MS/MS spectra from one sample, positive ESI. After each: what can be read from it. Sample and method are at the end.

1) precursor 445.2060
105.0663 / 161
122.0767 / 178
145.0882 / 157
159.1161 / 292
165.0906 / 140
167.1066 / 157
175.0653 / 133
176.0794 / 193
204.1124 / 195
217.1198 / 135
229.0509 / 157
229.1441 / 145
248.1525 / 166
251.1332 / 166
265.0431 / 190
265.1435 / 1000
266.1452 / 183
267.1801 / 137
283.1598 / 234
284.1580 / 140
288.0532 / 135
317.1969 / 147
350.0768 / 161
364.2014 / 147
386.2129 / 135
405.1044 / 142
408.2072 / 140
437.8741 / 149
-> Best ion formula, uncertain: C21H33O10+. This scan alone may not settle the call. Much of the strong signal is not assigned to this ion. RT = 2.7 min

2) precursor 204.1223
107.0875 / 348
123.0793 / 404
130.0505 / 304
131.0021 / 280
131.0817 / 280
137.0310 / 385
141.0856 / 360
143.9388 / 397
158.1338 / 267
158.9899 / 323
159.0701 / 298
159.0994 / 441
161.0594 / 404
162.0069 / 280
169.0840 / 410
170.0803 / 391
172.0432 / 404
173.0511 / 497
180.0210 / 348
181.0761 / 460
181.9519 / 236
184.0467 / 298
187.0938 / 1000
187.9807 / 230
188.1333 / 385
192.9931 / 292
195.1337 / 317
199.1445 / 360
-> Composition C9H18NO4+; not identified further. Much of the strong signal is not assigned to this ion. RT = 2.7 min

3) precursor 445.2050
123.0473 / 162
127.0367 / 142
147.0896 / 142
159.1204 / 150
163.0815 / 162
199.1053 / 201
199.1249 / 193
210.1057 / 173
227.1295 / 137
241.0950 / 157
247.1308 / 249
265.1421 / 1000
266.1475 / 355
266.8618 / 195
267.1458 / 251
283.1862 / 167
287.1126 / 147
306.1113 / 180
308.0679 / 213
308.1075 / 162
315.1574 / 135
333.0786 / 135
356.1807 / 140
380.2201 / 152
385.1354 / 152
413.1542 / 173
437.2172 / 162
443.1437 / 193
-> Best ion formula, uncertain: C21H33O10+. This scan alone may not settle the call. Much of the strong signal is not assigned to this ion. RT = 2.7 min

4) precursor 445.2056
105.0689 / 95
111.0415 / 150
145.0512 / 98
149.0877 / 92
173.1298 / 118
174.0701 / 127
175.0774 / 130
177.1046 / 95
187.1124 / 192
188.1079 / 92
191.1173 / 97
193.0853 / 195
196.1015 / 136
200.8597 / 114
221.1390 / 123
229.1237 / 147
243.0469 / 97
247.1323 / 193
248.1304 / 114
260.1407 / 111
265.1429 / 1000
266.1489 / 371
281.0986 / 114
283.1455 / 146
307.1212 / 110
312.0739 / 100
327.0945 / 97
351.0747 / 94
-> [M+H]+ of C21H32O10; a weak lead is dihydrophaseic acid 4-O-glucoside, CC(C=CC1(O)C2(C)COC1(C)CC(OC1OC(CO)C(O)C(O)C1O)C2)=CC(=O)O or something close to it. RT = 2.8 min.
Possible structures for C21H32O10 [M+H]+ (probability): dihydrophaseic acid 4-O-glucoside, CC(C=CC1(O)C2(C)COC1(C)CC(OC1OC(CO)C(O)C(O)C1O)C2)=CC(=O)O (0.63) | something else (0.37)
Fragment ions: 105.0689 C8H9+ | 187.1124 C13H15O+ | 193.0853 C11H13O3+ | 221.1390 C10H21O5+ | 247.1323 C15H19O3+ | 260.1407 C16H20O3+• | 265.1429 C15H21O4+

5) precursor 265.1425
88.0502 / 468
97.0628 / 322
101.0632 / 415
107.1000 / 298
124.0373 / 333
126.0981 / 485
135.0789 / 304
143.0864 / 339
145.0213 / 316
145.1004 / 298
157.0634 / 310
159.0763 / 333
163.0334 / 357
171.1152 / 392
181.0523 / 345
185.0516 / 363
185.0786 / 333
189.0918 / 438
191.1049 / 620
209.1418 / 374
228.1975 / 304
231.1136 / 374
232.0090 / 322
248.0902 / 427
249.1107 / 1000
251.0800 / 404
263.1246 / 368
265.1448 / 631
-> Likely formula C15H20O4 ([M+H]+, ion C15H21O4+). Much of the strong signal is not assigned to this ion. RT = 2.8 min

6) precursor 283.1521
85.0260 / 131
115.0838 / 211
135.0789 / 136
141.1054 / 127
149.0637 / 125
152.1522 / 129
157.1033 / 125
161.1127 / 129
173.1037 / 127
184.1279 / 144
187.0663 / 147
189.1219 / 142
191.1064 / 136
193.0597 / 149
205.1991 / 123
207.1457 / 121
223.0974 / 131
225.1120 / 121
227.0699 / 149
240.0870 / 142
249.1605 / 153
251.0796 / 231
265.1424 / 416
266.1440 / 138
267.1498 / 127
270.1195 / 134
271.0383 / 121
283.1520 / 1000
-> Best ion formula, uncertain: C15H23O5+. This ion alone may not settle the call. Much of the strong signal is not assigned to this ion. RT = 2.8 min

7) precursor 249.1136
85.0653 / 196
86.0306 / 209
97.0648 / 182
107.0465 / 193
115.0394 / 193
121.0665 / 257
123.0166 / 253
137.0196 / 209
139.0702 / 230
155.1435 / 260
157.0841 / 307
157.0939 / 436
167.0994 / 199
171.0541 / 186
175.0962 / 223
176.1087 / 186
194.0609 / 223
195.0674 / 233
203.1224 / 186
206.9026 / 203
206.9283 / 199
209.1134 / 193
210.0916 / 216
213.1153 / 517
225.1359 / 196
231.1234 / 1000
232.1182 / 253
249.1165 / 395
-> Small ions: 115.0394 C5H7O3+, 85.0653 C5H9O+. RT = 2.8 min

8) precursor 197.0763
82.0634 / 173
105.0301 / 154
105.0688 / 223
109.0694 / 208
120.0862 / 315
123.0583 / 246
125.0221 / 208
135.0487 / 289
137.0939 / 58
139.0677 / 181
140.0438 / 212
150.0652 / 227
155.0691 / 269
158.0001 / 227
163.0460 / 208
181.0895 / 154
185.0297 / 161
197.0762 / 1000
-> Best ion formula, uncertain: C8H14NaO4+. This ion alone may not settle the call. RT = 2.9 min

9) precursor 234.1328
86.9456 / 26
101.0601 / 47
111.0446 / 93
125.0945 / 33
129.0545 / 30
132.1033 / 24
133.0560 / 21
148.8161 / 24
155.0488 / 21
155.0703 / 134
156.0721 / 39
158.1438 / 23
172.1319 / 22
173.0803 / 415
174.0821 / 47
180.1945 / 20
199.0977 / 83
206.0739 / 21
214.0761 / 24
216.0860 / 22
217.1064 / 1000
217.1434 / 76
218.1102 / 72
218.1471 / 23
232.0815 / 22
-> Likely Lactone G (AA-DEG), O=C1CCCCC(=O)OCCOCCO1 (C10H16O5, [M+NH4]+). RT = 2.9 min.
Possible structures for C10H16O5 [M+NH4]+ (probability): Lactone G (AA-DEG), O=C1CCCCC(=O)OCCOCCO1 (0.81) | something else (0.19)
Fragment ions: 101.0601 C5H9O2+ | 111.0446 C6H7O2+ | 155.0703 C8H11O3+ | 173.0803 C8H13O4+ | 217.1064 C10H17O5+

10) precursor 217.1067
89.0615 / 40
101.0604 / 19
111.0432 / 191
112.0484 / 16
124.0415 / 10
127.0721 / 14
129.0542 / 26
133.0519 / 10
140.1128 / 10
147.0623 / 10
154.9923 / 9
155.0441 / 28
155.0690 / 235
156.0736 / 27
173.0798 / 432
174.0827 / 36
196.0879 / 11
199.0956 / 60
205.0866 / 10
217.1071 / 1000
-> [M+H]+ of C10H16O5; best candidate, uncertain: Lactone G (AA-DEG), O=C1CCCCC(=O)OCCOCCO1. This scan alone may not settle the call. RT = 2.9 min.
Possible structures for C10H16O5 [M+H]+ (probability): Lactone G (AA-DEG), O=C1CCCCC(=O)OCCOCCO1 (0.58) | something else (0.42)
Fragment ions: 101.0604 C5H9O2+ | 111.0432 C6H7O2+ | 129.0542 C6H9O3+ | 155.0690 C8H11O3+ | 173.0798 C8H13O4+ | 199.0956 C10H15O4+ | 217.1071 C10H17O5+ (precursor)

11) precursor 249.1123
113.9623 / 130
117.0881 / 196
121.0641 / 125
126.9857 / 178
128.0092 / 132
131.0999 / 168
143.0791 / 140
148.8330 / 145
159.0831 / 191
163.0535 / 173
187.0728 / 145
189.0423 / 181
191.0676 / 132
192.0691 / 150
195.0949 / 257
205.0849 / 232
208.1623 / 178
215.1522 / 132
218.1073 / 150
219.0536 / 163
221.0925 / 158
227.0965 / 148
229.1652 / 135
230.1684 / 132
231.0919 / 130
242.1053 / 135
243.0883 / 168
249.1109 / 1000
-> Best ion formula, uncertain: C14H17O4+. This scan alone may not settle the call. Much of the strong signal is not assigned to this ion. RT = 2.9 min

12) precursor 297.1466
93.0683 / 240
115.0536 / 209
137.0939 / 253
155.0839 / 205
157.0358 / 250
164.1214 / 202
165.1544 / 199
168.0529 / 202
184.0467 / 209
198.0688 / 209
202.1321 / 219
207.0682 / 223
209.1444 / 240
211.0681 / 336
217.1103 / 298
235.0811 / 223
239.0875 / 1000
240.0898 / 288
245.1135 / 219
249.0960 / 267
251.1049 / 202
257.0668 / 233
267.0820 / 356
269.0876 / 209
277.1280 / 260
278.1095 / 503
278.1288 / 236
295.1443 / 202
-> Best ion formula, uncertain: C19H21O3+. This ion alone may not settle the call. Much of the strong signal is not assigned to this ion. RT = 3.0 min

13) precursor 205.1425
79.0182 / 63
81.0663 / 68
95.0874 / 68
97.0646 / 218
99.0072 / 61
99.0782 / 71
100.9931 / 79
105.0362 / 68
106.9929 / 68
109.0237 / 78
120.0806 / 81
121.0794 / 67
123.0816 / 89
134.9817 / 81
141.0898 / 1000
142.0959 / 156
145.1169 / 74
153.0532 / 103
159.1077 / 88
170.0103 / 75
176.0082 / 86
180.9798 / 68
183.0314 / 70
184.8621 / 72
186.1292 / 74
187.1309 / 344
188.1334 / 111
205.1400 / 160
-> Likely formula C10H20O4 ([M+H]+, ion C10H21O4+). RT = 3.0 min.
Possible structures for C10H20O4 [M+H]+ (probability): 1,1,4,4-tetramethoxycyclohexane, COC1(OC)CCC(OC)(OC)CC1 (0.15) | 3-methoxy-4-(methoxymethyl)-3,6,6-trimethyldioxane, COCC1CC(C)(C)OOC1(C)OC (0.07) | something else (0.78)
Fragment ions: 79.0182 C5H3O+ | 97.0646 C6H9O+ | 141.0898 C8H13O2+

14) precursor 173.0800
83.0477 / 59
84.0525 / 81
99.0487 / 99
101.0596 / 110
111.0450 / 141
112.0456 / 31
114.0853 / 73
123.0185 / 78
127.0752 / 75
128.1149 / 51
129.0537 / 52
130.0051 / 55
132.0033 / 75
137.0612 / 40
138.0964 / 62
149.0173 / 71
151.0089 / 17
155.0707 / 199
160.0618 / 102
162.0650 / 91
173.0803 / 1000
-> Likely formula C8H12O4 ([M+H]+, ion C8H13O4+). RT = 3.0 min

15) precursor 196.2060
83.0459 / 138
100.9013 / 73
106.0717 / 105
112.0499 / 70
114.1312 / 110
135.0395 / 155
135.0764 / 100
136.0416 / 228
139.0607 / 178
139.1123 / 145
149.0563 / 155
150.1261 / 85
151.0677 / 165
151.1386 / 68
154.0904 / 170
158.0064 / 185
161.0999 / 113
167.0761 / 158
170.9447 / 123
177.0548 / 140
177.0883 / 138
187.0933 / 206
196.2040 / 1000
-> Best ion formula, uncertain: C13H26N+. This scan alone may not settle the call. Much of the strong signal is not assigned to this ion. RT = 3.0 min

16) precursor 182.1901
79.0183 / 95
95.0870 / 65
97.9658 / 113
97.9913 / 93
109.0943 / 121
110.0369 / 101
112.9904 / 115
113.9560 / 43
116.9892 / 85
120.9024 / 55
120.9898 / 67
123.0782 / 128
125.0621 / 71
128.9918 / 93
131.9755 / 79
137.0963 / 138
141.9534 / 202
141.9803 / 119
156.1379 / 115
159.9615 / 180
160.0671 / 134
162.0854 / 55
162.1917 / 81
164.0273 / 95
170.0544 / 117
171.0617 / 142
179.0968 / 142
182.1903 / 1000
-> Best ion formula, uncertain: C12H24N+. Much of the strong signal is not assigned to this ion. RT = 3.0 min

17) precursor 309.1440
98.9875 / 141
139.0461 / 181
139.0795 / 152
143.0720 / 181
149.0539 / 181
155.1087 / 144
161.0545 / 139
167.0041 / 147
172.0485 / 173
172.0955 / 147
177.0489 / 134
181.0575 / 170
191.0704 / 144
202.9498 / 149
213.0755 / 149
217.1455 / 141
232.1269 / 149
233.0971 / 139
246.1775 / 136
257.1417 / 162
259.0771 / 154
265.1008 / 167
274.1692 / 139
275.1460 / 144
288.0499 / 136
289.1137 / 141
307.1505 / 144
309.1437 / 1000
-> Best ion formula, uncertain: C15H21N2O5+. Much of the strong signal is not assigned to this ion. RT = 3.0 min

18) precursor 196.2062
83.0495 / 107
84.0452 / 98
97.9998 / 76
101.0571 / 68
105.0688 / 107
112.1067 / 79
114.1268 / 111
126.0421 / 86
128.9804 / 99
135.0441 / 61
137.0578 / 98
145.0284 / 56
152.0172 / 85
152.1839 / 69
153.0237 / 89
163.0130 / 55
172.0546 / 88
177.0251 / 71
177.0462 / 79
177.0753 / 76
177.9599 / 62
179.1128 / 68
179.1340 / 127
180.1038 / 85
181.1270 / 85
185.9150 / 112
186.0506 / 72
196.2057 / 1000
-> Small ions: 114.1268 C7H16N+. RT = 3.1 min

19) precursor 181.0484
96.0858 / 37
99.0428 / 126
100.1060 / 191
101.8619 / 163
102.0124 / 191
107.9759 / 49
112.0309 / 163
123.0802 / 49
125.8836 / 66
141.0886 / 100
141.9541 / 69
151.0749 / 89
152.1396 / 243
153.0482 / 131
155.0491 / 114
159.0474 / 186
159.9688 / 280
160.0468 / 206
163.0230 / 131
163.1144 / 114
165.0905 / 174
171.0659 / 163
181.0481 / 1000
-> Best ion formula, uncertain: C9H9O4+. This scan alone may not settle the call. Much of the strong signal is not assigned to this ion. RT = 3.1 min

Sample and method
Organism: Homo sapiens
MS platform: maXis
Preparation in this study: Moist swabs (50% ethanol) extracted in ethanol-water 1:1; reverse phase C18 LC, positive electrospray on a maXis Impact HD QTOF; amitriptyline as internal standard.
Study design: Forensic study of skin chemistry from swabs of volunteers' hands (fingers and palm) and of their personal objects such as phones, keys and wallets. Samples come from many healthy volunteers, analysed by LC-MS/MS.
Extract: ethanol-water (1:1)
Clinical group: healthy
Material: skin swab, ring finger
Method: C18 reverse phase, ESI positive, maXis Impact HD
Data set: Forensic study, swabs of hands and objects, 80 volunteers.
